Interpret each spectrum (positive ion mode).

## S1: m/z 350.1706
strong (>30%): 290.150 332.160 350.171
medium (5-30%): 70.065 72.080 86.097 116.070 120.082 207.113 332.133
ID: Best ion formula, uncertain: C17H24N3O5+. It comes off at 153 s.
Peaks: 350.171 precursor; 332.160 C17H22N3O4+; 290.150 C15H20N3O3+; 207.113 C11H15N2O2+; 116.070 C5H10NO2+; 86.097 C5H12N+; 70.065 C4H8N+

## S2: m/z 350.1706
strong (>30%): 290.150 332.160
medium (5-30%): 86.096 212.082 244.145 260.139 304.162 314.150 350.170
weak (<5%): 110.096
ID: Best ion formula, uncertain: C17H24N3O5+. A better scan would help confirm this. It comes off at 154 s.
Peaks: 350.170 precursor; 332.160 C17H22N3O4+; 314.150 C17H20N3O3+; 290.150 C15H20N3O3+; 260.139 C14H18N3O2+; 244.145 C14H18N3O+; 110.096 C7H12N+; 86.096 C5H12N+

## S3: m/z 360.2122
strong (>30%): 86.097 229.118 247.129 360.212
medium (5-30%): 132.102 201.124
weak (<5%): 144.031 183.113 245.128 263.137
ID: Tentatively Leu-Asp-Ile, CCC(C)C(NC(=O)C(CC(=O)O)NC(=O)C(N)CC(C)C)C(=O)O or a related isomer (C16H29N3O6, [M+H]+). It comes off at 154 s.
Peaks: 360.212 precursor; 247.129 C10H19N2O5+; 229.118 C10H17N2O4+; 201.124 C9H17N2O3+; 132.102 C6H14NO2+; 86.097 C5H12N+
Ranked candidates for C16H29N3O6 [M+H]+: 0.13 Ile-Asp-Ile, CCC(C)C(N)C(=O)NC(CC(=O)O)C(=O)NC(C(=O)O)C(C)CC; 0.08 Leu-Asp-Ile, CCC(C)C(NC(=O)C(CC(=O)O)NC(=O)C(N)CC(C)C)C(=O)O; 0.06 Ile-Asp-Leu, CCC(C)C(N)C(=O)NC(CC(=O)O)C(=O)NC(CC(C)C)C(=O)O; 0.06 Leu-Asp-Leu, CC(C)CC(N)C(=O)NC(CC(=O)O)C(=O)NC(CC(C)C)C(=O)O; 0.67 not listed

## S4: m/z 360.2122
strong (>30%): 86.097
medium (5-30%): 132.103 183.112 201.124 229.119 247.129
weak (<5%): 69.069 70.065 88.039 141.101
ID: Tentatively Leu-Asp-Ile, CCC(C)C(NC(=O)C(CC(=O)O)NC(=O)C(N)CC(C)C)C(=O)O or a related isomer (C16H29N3O6, [M+H]+). It comes off at 154 s.
Peaks: 247.129 C10H19N2O5+; 229.119 C10H17N2O4+; 201.124 C9H17N2O3+; 183.112 C9H15N2O2+; 132.103 C6H14NO2+; 86.097 C5H12N+; 69.069 C5H9+
Ranked candidates for C16H29N3O6 [M+H]+: 0.13 Ile-Asp-Ile, CCC(C)C(N)C(=O)NC(CC(=O)O)C(=O)NC(C(=O)O)C(C)CC; 0.08 Leu-Asp-Ile, CCC(C)C(NC(=O)C(CC(=O)O)NC(=O)C(N)CC(C)C)C(=O)O; 0.06 Ile-Asp-Leu, CCC(C)C(N)C(=O)NC(CC(=O)O)C(=O)NC(CC(C)C)C(=O)O; 0.06 Leu-Asp-Leu, CC(C)CC(N)C(=O)NC(CC(=O)O)C(=O)NC(CC(C)C)C(=O)O; 0.67 not listed

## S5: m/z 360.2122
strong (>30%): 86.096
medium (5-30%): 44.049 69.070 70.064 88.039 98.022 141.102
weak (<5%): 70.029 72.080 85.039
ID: Best ion formula, uncertain: C16H30N3O6+. It comes off at 154 s.
Peaks: 141.102 C7H13N2O+; 88.039 C3H6NO2+; 86.096 C5H12N+; 70.064 C4H8N+; 70.029 C3H4NO+; 69.070 C5H9+; 44.049 C2H6N+
Ranked candidates for C16H29N3O6 [M+H]+: 0.15 Ile-Asp-Ile, CCC(C)C(N)C(=O)NC(CC(=O)O)C(=O)NC(C(=O)O)C(C)CC; 0.10 Ile-Asp-Leu, CCC(C)C(N)C(=O)NC(CC(=O)O)C(=O)NC(CC(C)C)C(=O)O; 0.10 Leu-Asp-Ile, CCC(C)C(NC(=O)C(CC(=O)O)NC(=O)C(N)CC(C)C)C(=O)O; 0.07 Ile-Ile-Asp, CCC(C)C(N)C(=O)NC(C(=O)NC(CC(=O)O)C(=O)O)C(C)CC; 0.05 Leu-Asp-Leu, CC(C)CC(N)C(=O)NC(CC(=O)O)C(=O)NC(CC(C)C)C(=O)O; 0.53 not listed

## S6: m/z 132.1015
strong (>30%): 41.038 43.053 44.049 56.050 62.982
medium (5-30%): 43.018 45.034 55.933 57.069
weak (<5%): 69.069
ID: Tentatively Leucine, CC(C)CC(N)C(=O)O or a related isomer (C6H13NO2, [M+H]+). Likely class: Carboxylic acids and derivatives. It comes off at 154 s.
Peaks: 69.069 C5H9+; 56.050 C3H6N+; 45.034 C2H5O+; 44.049 C2H6N+; 43.053 C3H7+; 43.018 C2H3O+; 41.038 C3H5+
Ranked candidates for C6H13NO2 [M+H]+: 0.63 Leucine, CC(C)CC(N)C(=O)O; 0.05 Isoleucine, CCC(C)C(N)C(=O)O; 0.32 not listed

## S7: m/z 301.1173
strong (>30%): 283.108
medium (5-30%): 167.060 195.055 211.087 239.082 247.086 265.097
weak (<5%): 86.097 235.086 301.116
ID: Tentatively 3,4,5-trihydroxy-1-(9H-pyrido[3,4-b]indol-1-yl)pentan-1-one, O=C(CC(O)C(O)CO)c1nccc2c1[nH]c1ccccc12 (C16H16N2O4, [M+H]+). Likely class: Harmala alkaloids. It comes off at 155 s.
Peaks: 301.116 precursor; 283.108 C16H15N2O3+; 265.097 C16H13N2O2+; 247.086 C16H11N2O+; 239.082 C14H11N2O2+; 211.087 C13H11N2O+; 195.055 C12H7N2O+; 167.060 C11H7N2+
Ranked candidates for C16H16N2O4 [M+H]+: 0.62 3,4,5-trihydroxy-1-(9H-pyrido[3,4-b]indol-1-yl)pentan-1-one, O=C(CC(O)C(O)CO)c1nccc2c1[nH]c1ccccc12; 0.03 3,4,5-trihydroxy-2-(9H-pyrido[3,4-b]indol-1-yl)pentanal, O=CC(c1nccc2c1[nH]c1ccccc12)C(O)C(O)CO; 0.35 not listed

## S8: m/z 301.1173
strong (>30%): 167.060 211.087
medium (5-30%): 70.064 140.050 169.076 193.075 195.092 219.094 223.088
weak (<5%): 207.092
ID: Tentatively 3,4,5-trihydroxy-1-(9H-pyrido[3,4-b]indol-1-yl)pentan-1-one, O=C(CC(O)C(O)CO)c1nccc2c1[nH]c1ccccc12 (C16H16N2O4, [M+H]+). Likely class: Harmala alkaloids. It comes off at 155 s.
Peaks: 211.087 C13H11N2O+; 207.092 C14H11N2+; 195.092 C13H11N2+; 193.075 C13H9N2+; 169.076 C11H9N2+; 167.060 C11H7N2+; 140.050 C10H6N+; 70.064 C4H8N+
Ranked candidates for C16H16N2O4 [M+H]+: 0.51 3,4,5-trihydroxy-1-(9H-pyrido[3,4-b]indol-1-yl)pentan-1-one, O=C(CC(O)C(O)CO)c1nccc2c1[nH]c1ccccc12; 0.49 not listed

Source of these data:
Source: Penicillium atrosanguineum
MS platform: 6545 Q-TOF LC/MS
Preparation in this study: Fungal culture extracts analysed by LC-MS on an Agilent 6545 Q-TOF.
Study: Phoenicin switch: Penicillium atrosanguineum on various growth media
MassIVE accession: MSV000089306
